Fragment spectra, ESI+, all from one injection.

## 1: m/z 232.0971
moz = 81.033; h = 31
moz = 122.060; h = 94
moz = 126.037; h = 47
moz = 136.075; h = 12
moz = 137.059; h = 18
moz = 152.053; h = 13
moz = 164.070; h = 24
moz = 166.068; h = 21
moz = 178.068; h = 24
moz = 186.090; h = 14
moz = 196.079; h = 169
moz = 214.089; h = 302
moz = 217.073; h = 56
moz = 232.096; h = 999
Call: Best ion formula, uncertain: C13H14NO3+. Retention 1.3 min.

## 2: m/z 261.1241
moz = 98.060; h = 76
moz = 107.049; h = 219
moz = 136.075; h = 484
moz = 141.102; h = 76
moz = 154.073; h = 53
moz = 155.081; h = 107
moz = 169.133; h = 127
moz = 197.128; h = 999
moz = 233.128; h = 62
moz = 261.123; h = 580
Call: Likely formula C14H16N2O3 ([M+H]+, ion C14H17N2O3+). Retention 1.4 min.

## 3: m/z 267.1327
moz = 76.039; h = 40; ann = C2H6NO2+
moz = 96.044; h = 504; ann = C5H6NO+
moz = 207.065; h = 50; ann = C11H11O4+ loss of C2H8N2
moz = 208.068; h = 155
moz = 221.096; h = 48
moz = 221.128; h = 456; ann = C12H17N2O2+ loss of CH2O2
moz = 267.133; h = 999; ann = precursor
Call: Likely formula C13H18N2O4 ([M+H]+, ion C13H19N2O4+). Likely class: Carboxylic acids and derivatives. Retention 1.4 min.

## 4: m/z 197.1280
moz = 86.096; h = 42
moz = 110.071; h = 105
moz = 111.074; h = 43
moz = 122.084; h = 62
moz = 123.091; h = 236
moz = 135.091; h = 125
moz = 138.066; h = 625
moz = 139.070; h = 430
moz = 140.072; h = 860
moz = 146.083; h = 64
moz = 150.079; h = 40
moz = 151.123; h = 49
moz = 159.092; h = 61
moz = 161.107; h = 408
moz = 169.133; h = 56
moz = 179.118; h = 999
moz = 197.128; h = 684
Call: Likely formula C10H16N2O2 ([M+H]+, ion C10H17N2O2+). Retention 1.6 min.

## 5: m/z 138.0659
moz = 83.060; h = 137; ann = C4H7N2+ loss of C2HNO
moz = 94.065; h = 47
moz = 96.044; h = 48; ann = C5H6NO+ loss of CH2N2
moz = 109.039; h = 58; ann = C5H5N2O+ loss of CH3N
moz = 110.060; h = 87
moz = 110.071; h = 447; ann = C5H8N3+ loss of CO
moz = 111.055; h = 32; ann = C5H7N2O+ loss of HCN
moz = 120.044; h = 257
moz = 123.042; h = 66; ann = C5H5N3O+•
moz = 138.066; h = 999; ann = precursor
Call: Likely formula C6H7N3O ([M+H]+, ion C6H8N3O+). Retention 1.6 min.

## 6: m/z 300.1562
moz = 76.039; h = 58; ann = C2H6NO2+
moz = 81.034; h = 311; ann = C5H5O+
moz = 84.044; h = 327; ann = C4H6NO+
moz = 86.096; h = 668; ann = C5H12N+
moz = 129.066; h = 356; ann = C5H9N2O2+
moz = 141.102; h = 55; ann = C7H13N2O+
moz = 169.133; h = 48; ann = C9H17N2O+
moz = 197.128; h = 999; ann = C10H17N2O2+
moz = 211.107; h = 70; ann = C10H15N2O3+ loss of C3H7NO2
moz = 225.123; h = 113; ann = C11H17N2O3+ loss of C2H5NO2
moz = 228.088; h = 146
moz = 258.112; h = 70
moz = 282.110; h = 72
Call: Likely formula C13H21N3O5 ([M+H]+, ion C13H22N3O5+). Retention 1.7 min.

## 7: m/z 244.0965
moz = 79.054; h = 33; ann = C6H7+
moz = 84.044; h = 26; ann = C4H6NO+
moz = 86.096; h = 34
moz = 87.100; h = 21
moz = 96.044; h = 271; ann = C5H6NO+
moz = 103.054; h = 237; ann = C8H7+
moz = 106.065; h = 29; ann = C7H8N+
moz = 107.049; h = 135; ann = C7H7O+
moz = 108.044; h = 32; ann = C6H6NO+
moz = 122.060; h = 54; ann = C7H8NO+
moz = 123.044; h = 147; ann = C7H7O2+
moz = 126.055; h = 31; ann = C6H8NO2+
moz = 131.049; h = 236; ann = C9H7O+
moz = 134.060; h = 269; ann = C8H8NO+
moz = 149.059; h = 32; ann = C9H9O2+ loss of C5H5NO
moz = 198.091; h = 470; ann = C13H12NO+ loss of CH2O2
moz = 198.129; h = 33
moz = 226.086; h = 155; ann = C14H12NO2+ loss of H2O
moz = 244.096; h = 999; ann = precursor
Call: Best ion formula, uncertain: C14H14NO3+. A better scan would help confirm this. Retention 1.7 min.

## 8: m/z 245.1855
moz = 86.096; h = 999; ann = C5H12N+
moz = 95.060; h = 66; ann = C5H7N2+
moz = 96.044; h = 218; ann = C5H6NO+
moz = 97.048; h = 105
moz = 102.055; h = 67; ann = C4H8NO2+
moz = 103.054; h = 123; ann = C8H7+
moz = 104.057; h = 158
moz = 107.049; h = 86; ann = C7H7O+
moz = 108.044; h = 106; ann = C6H6NO+
moz = 108.052; h = 72
moz = 109.076; h = 71; ann = C6H9N2+
moz = 110.084; h = 62
moz = 123.044; h = 75; ann = C7H7O2+
moz = 124.047; h = 62
moz = 128.107; h = 75; ann = C7H14NO+
moz = 131.049; h = 109; ann = C9H7O+
moz = 132.052; h = 177
moz = 132.102; h = 44; ann = C6H14NO2+
moz = 134.060; h = 101; ann = C8H8NO+
moz = 135.063; h = 130
moz = 149.107; h = 57; ann = C9H13N2+ loss of C3H12O3
moz = 150.091; h = 89; ann = C9H12NO+ loss of C3H13NO2
moz = 199.095; h = 380
moz = 203.118; h = 48
moz = 217.084; h = 44
moz = 227.090; h = 123
moz = 227.119; h = 51
Call: Tentatively H-Leu-Ile-OH, CCC(C)C(NC(=O)C(N)CC(C)C)C(=O)O or a related isomer (C12H24N2O3, [M+H]+). Likely class: Carboxylic acids and derivatives. A better scan would help confirm this. Retention 1.7 min.
Ranked candidates for C12H24N2O3 [M+H]+: H-Leu-Ile-OH, CCC(C)C(NC(=O)C(N)CC(C)C)C(=O)O, p=0.10 | Leucylleucine, CC(C)CC(N)C(=O)NC(CC(C)C)C(=O)O, p=0.09 | Isoleucylisoleucine, CCC(C)C(N)C(=O)NC(C(=O)O)C(C)CC, p=0.03 | 2-(6-aminohexanoylamino)-4-methylpentanoic acid, CC(C)CC(NC(=O)CCCCCN)C(=O)O, p=0.03 | other, p=0.75

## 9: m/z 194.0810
moz = 87.044; h = 105; ann = C4H7O2+
moz = 98.060; h = 999; ann = C5H8NO+ loss of C5H4O2
moz = 108.044; h = 93; ann = C6H6NO+ loss of C4H6O2
moz = 126.055; h = 138; ann = C6H8NO2+ loss of C4H4O
moz = 136.075; h = 82; ann = C8H10NO+ loss of C2H2O2
moz = 145.028; h = 222; ann = C9H5O2+ loss of CH7NO
moz = 148.075; h = 51; ann = C9H10NO+ loss of CH2O2
moz = 166.086; h = 188; ann = C9H12NO2+ loss of CO
moz = 176.070; h = 67; ann = C10H10NO2+ loss of H2O
moz = 177.054; h = 439; ann = C10H9O3+ loss of NH3
moz = 194.081; h = 334; ann = precursor
Call: Tentatively Ferulamide, COc1cc(C=CC(N)=O)ccc1O or a related isomer (C10H11NO3, [M+H]+). Retention 1.8 min.
Ranked candidates for C10H11NO3 [M+H]+: Ferulamide, COc1cc(C=CC(N)=O)ccc1O, p=0.27 | other, p=0.73

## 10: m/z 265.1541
moz = 81.034; h = 71; ann = C5H5O+
moz = 98.060; h = 57; ann = C5H8NO+
moz = 120.081; h = 999; ann = C8H10N+
moz = 166.086; h = 996; ann = C9H12NO2+ loss of C5H9NO
moz = 219.116; h = 41
moz = 219.149; h = 59; ann = C13H19N2O+ loss of CH2O2
moz = 265.155; h = 237; ann = precursor
Call: Tentatively 2-(5-aminopentanoylamino)-3-phenylpropanoic acid, NCCCCC(=O)NC(Cc1ccccc1)C(=O)O or a related isomer (C14H20N2O3, [M+H]+). Likely class: Carboxylic acids and derivatives. Retention 2.2 min.
Ranked candidates for C14H20N2O3 [M+H]+: 2-(5-aminopentanoylamino)-3-phenylpropanoic acid, NCCCCC(=O)NC(Cc1ccccc1)C(=O)O, p=0.12 | 2-(4-aminopentanoylamino)-3-phenylpropanoic acid, CC(N)CCC(=O)NC(Cc1ccccc1)C(=O)O, p=0.11 | 2-[(4-amino-2-methylbutanoyl)amino]-3-phenylpropanoic acid, CC(CCN)C(=O)NC(Cc1ccccc1)C(=O)O, p=0.04 | other, p=0.73

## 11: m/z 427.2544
moz = 86.096; h = 999; ann = C5H12N+
moz = 169.133; h = 65; ann = C9H17N2O+
moz = 197.128; h = 156; ann = C10H17N2O2+
moz = 203.139; h = 122; ann = C9H19N2O3+
moz = 338.207; h = 44; ann = C17H28N3O4+ loss of C3H7NO2
Call: Likely formula C20H34N4O6 ([M+H]+, ion C20H35N4O6+). Likely class: Polypeptides. Retention 2.5 min.

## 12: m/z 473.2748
moz = 81.033; h = 90; ann = C5H5O+
moz = 84.044; h = 83; ann = C4H6NO+
moz = 84.081; h = 110; ann = C5H10N+
moz = 86.096; h = 934; ann = C5H12N+
moz = 87.100; h = 68
moz = 96.044; h = 72; ann = C5H6NO+
moz = 110.071; h = 78; ann = C5H8N3+
moz = 115.086; h = 93; ann = C5H11N2O+
moz = 116.070; h = 128; ann = C5H10NO2+
moz = 120.081; h = 352; ann = C8H10N+
moz = 130.086; h = 173; ann = C6H12NO2+
moz = 136.076; h = 71; ann = C8H10NO+
moz = 137.060; h = 104; ann = C8H9O2+
moz = 147.044; h = 51; ann = C9H7O2+
moz = 151.075; h = 60; ann = C9H11O2+
moz = 173.093; h = 77; ann = C7H13N2O3+
moz = 177.054; h = 52; ann = C10H9O3+
moz = 183.149; h = 204; ann = C10H19N2O+
moz = 201.123; h = 85; ann = C9H17N2O3+
moz = 211.144; h = 110; ann = C11H19N2O2+
moz = 217.133; h = 383; ann = C13H17N2O+
moz = 229.121; h = 79
moz = 229.154; h = 999; ann = C11H21N2O3+
moz = 245.128; h = 161; ann = C14H17N2O2+
moz = 263.138; h = 121; ann = C14H19N2O3+
moz = 299.138; h = 56; ann = C17H19N2O3+
moz = 455.181; h = 69
moz = 473.275; h = 115; ann = precursor
Call: Likely formula C25H36N4O5 ([M+H]+, ion C25H37N4O5+). Likely class: Polypeptides. A better scan would help confirm this. Retention 2.5 min.
Ranked candidates for C25H36N4O5 [M+H]+: CCC(C)C(NC(=O)C1CCCN1C(=O)C(Cc1ccccc1)NC(=O)C1CCCN1)C(=O)O (in silico), p=0.15 | CC(C)CC(NC(=O)C1CCCN1C(=O)C(Cc1ccccc1)NC(=O)C1CCCN1)C(=O)O (in silico), p=0.03 | other, p=0.82

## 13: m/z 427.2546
moz = 86.096; h = 999; ann = C5H12N+
moz = 197.128; h = 119; ann = C10H17N2O2+
moz = 203.139; h = 196; ann = C9H19N2O3+
Call: Likely formula C20H34N4O6 ([M+H]+, ion C20H35N4O6+). Likely class: Polypeptides. Retention 2.6 min.

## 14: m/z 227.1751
moz = 86.096; h = 999; ann = C5H12N+
moz = 98.096; h = 41; ann = C6H12N+
moz = 114.091; h = 185; ann = C6H12NO+
moz = 154.159; h = 201; ann = C10H20N+ loss of C2H3NO2
moz = 182.154; h = 375; ann = C11H20NO+ loss of CH3NO
moz = 199.180; h = 150; ann = C11H23N2O+ loss of CO
moz = 227.175; h = 600; ann = precursor
Call: Tentatively Cyclo(L-leucyl-leucyl), CC(C)CC1NC(=O)C(CC(C)C)NC1=O or a related isomer (C12H22N2O2, [M+H]+). Likely class: Carboxylic acids and derivatives. Retention 2.8 min.
Ranked candidates for C12H22N2O2 [M+H]+: Cyclo(L-leucyl-leucyl), CC(C)CC1NC(=O)C(CC(C)C)NC1=O, p=0.51 | Cyclo-(Leu-Ile), CCC(C)C1N=C(O)C(CC(C)C)N=C1O, p=0.04 | other, p=0.45

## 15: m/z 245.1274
moz = 81.033; h = 33; ann = C5H5O+
moz = 86.096; h = 85; ann = C5H12N+
moz = 98.060; h = 113; ann = C5H8NO+
moz = 109.028; h = 60; ann = C6H5O2+
moz = 109.065; h = 20; ann = C7H9O+
moz = 120.081; h = 112; ann = C8H10N+
moz = 121.076; h = 130; ann = C7H9N2+
moz = 123.044; h = 29; ann = C7H7O2+
moz = 126.055; h = 34; ann = C6H8NO2+
moz = 135.092; h = 53; ann = C8H11N2+
moz = 137.060; h = 21; ann = C8H9O2+
moz = 154.073; h = 26; ann = C7H10N2O2+•
moz = 163.039; h = 84
moz = 163.087; h = 23; ann = C9H11N2O+ loss of C5H6O
moz = 175.087; h = 20
moz = 184.096; h = 21
moz = 189.091; h = 22; ann = C12H13O2+ loss of C2H4N2
moz = 199.074; h = 76
moz = 203.070; h = 56
moz = 203.120; h = 25
moz = 209.096; h = 20
moz = 217.087; h = 27
moz = 217.133; h = 57; ann = C13H17N2O+ loss of CO
moz = 227.069; h = 87
moz = 227.109; h = 42
moz = 227.123; h = 65
moz = 230.106; h = 54
moz = 245.129; h = 999; ann = precursor
Call: Likely formula C14H16N2O2 ([M+H]+, ion C14H17N2O2+). Retention 3.1 min.
Ranked candidates for C14H16N2O2 [M+H]+: cyclo(L-Phe-D-Pro), O=C1NC(Cc2ccccc2)C(=O)N2CCCC12, p=0.23 | other, p=0.77

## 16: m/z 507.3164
moz = 86.096; h = 723; ann = C5H12N+
moz = 96.044; h = 148; ann = C5H6NO+
moz = 112.112; h = 41; ann = C7H14N+
moz = 154.159; h = 43; ann = C10H20N+
moz = 158.117; h = 430; ann = C8H16NO2+
moz = 168.102; h = 53; ann = C9H14NO2+
moz = 235.144; h = 946; ann = C13H19N2O2+
moz = 253.191; h = 46; ann = C14H25N2O2+
moz = 263.138; h = 105; ann = C14H19N2O3+
moz = 394.233; h = 186; ann = C20H32N3O5+
moz = 412.279; h = 77; ann = C21H38N3O5+ loss of C5H5NO
moz = 507.318; h = 999; ann = precursor
Call: Best ion formula, uncertain: C26H43N4O6+. Retention 3.1 min.

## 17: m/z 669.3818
moz = 86.096; h = 999; ann = C5H12N+
moz = 241.082; h = 42; ann = C10H13N2O5+
moz = 245.186; h = 69; ann = C12H25N2O3+
moz = 312.118; h = 113; ann = C13H18N3O6+
moz = 397.207; h = 150
moz = 425.203; h = 175; ann = C19H29N4O7+
Call: Likely formula C31H52N6O10 ([M+H]+, ion C31H53N6O10+). Retention 3.2 min.

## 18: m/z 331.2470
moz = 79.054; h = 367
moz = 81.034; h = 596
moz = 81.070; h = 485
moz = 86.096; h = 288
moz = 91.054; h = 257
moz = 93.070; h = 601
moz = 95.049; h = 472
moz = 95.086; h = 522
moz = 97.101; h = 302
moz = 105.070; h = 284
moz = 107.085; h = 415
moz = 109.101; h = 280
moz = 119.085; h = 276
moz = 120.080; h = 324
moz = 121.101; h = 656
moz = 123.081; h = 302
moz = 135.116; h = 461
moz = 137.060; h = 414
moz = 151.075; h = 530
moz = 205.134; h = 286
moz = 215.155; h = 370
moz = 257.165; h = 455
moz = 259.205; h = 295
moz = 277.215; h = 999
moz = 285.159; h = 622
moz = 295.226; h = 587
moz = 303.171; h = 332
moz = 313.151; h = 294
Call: Losses from the precursor: 2 H2O to 295.226, 3 H2O to 277.215. Small ions: 135.116 C10H15+, 123.081 C8H11O+, 121.101 C9H13+, 120.080 C8H10N+, 119.085 C9H11+, 109.101 C8H13+, 107.085 C8H11+, 105.070 C8H9+, 97.101 C7H13+, 95.086 C7H11+, 95.049 C6H7O+, 93.070 C7H9+, 91.054 C7H7+, 86.096 C5H12N+, 81.070 C6H9+, 81.034 C5H5O+, 79.054 C6H7+. Often a marker: 120.080 (phenylalanine immonium), 91.054 (benzyl or tropylium), 86.096 (leucine or isoleucine immonium); isomers are possible. No formula scored well. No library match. Retention 3.7 min.

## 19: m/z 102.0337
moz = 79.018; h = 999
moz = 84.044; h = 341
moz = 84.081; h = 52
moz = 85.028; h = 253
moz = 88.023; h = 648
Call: Best ion formula, uncertain: C7H4N+. This ion alone may not settle the call. Much of the strong signal is not assigned to this ion. Retention 3.7 min.

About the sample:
MS platform: Q Exactive
Study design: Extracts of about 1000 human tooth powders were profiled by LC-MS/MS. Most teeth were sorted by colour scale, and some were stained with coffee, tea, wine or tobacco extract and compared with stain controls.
Run type: standard
Extract: methanol-water (1:1)
Material: coffee stain extract
Method: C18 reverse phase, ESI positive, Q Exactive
Data set: phase2 1000 teeth
Tags: Teeth, Stains
